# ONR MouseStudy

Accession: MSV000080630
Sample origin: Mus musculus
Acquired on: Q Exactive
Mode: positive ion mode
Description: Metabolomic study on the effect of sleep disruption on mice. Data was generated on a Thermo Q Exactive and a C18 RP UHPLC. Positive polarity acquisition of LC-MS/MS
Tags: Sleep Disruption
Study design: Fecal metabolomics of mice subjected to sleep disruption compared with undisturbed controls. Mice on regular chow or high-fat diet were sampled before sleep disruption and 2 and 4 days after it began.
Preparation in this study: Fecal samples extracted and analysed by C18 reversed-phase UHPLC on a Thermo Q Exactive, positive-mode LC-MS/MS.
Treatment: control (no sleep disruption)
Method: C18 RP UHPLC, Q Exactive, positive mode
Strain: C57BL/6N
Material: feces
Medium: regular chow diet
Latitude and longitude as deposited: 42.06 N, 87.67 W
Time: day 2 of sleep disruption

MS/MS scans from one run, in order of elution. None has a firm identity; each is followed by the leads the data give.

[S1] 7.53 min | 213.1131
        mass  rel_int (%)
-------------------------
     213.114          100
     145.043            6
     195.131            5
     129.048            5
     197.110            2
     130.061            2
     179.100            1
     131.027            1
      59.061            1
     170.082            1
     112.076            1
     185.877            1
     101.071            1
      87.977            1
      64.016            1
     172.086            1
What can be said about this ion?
Ion formula probably C12H13N4+. This ion alone may not settle the call.

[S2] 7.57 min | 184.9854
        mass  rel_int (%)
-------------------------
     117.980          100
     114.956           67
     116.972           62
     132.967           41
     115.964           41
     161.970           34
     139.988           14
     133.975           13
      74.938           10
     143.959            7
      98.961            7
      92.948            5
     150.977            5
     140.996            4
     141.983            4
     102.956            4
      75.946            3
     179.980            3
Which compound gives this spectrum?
Reads as inorganic or metal-containing ion. (p = 0.80)

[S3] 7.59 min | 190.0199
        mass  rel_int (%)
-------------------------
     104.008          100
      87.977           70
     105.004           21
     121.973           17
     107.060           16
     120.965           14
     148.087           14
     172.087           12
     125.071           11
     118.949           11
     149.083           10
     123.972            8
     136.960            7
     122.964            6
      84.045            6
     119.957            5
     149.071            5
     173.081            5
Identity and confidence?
No formula scored well. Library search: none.

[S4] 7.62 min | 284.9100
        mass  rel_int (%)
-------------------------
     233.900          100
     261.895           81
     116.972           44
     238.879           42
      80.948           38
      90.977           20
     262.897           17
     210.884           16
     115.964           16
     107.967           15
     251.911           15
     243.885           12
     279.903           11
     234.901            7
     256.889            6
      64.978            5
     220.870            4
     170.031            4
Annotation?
Reads as inorganic or metal-containing ion. (p = 0.80)

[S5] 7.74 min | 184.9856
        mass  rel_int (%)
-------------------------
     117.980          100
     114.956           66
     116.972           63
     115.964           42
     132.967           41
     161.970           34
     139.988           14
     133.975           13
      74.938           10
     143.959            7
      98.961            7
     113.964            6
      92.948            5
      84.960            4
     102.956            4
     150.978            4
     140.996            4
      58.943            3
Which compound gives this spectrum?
Reads as inorganic or metal-containing ion. (p = 0.80)

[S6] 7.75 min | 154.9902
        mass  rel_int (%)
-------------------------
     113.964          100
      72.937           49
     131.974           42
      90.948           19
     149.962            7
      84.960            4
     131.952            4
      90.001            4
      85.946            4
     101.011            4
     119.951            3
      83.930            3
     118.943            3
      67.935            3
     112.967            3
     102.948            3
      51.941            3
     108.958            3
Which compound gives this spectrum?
Reads as inorganic or metal-containing ion. (p = 0.80)

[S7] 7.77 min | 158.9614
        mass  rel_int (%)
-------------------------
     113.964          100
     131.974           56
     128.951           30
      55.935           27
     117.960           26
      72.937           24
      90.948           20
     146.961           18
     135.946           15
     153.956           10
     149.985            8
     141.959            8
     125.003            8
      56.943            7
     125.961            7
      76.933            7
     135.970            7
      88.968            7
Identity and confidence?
Reads as inorganic or metal-containing ion. (p = 0.80)

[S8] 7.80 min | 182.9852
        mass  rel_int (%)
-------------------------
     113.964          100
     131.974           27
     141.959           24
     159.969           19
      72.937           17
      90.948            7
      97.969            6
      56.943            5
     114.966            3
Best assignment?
Reads as inorganic or metal-containing ion. (p = 0.80)

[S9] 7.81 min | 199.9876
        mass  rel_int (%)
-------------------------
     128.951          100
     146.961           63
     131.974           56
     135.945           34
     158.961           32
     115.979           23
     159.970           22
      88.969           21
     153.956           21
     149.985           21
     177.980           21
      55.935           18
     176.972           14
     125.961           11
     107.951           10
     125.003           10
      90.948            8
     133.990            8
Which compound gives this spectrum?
Reads as inorganic or metal-containing ion. (p = 0.80)

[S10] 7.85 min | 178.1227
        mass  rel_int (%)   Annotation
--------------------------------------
     178.123          100  precursor
     119.049           43 C8H7O+ (piece *CC(=O)c1ccccc1)
      58.066           20 C3H8N+ dimethyliminium
     128.951           12
     155.975           11
      91.054           10 C7H7+ (loss of C4H9NO)
     146.961            7
     172.952            5
     120.053            4
      55.935            4
     135.945            3
      88.969            2
     131.974            2
      59.073            2
     102.948            2
     154.942            2
     153.956            1
     137.964            1
Which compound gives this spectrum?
Likely trimethyl(phenacyl)azanium, C[N+](C)(C)CC(=O)c1ccccc1 (C11H16NO, [M]+). (p = 0.71).
Possible structures for C11H16NO [M]+ (probability): 0.71 trimethyl(phenacyl)azanium, C[N+](C)(C)CC(=O)c1ccccc1; 0.29 none of these

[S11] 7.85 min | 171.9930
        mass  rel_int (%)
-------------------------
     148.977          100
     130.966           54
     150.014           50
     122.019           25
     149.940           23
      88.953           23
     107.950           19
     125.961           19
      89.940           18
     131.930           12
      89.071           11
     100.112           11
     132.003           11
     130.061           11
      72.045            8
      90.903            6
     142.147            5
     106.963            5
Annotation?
Reads as inorganic or metal-containing ion. This scan alone may not settle the call. (p = 0.78)

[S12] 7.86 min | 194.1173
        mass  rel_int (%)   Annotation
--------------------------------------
     194.117          100  precursor
     135.044           51 C8H7O2+ (loss of C3H9N)
     109.959           17
      58.066           17     C3H8N+
     107.960           16
     188.925           10
     111.968            9
     170.973            9
      84.960            6
     141.970            5
     136.047            4
     153.948            4
     170.915            4
     151.949            4
     129.979            3
     171.959            3
     169.961            3
     108.961            3
What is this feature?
Ion C11H16NO2+, likely [M+H]+ of C11H15NO2; structure open. (p = 0.85)

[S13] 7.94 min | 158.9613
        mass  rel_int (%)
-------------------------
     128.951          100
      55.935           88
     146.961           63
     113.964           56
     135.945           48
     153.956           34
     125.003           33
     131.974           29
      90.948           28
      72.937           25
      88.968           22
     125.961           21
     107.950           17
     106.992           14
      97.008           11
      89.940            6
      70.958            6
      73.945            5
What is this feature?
Reads as inorganic or metal-containing ion. (p = 0.80)

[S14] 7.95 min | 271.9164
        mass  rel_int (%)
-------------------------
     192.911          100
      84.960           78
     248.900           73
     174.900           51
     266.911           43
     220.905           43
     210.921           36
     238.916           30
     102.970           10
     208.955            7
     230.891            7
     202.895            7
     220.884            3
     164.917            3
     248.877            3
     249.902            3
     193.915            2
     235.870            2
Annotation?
Reads as inorganic or metal-containing ion. (p = 0.80)

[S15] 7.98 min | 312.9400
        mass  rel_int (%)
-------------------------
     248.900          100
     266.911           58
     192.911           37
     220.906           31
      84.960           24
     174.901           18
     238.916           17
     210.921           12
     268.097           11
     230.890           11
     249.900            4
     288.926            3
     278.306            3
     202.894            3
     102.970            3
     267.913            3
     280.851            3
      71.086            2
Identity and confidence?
Reads as inorganic or metal-containing ion. (p = 0.80)
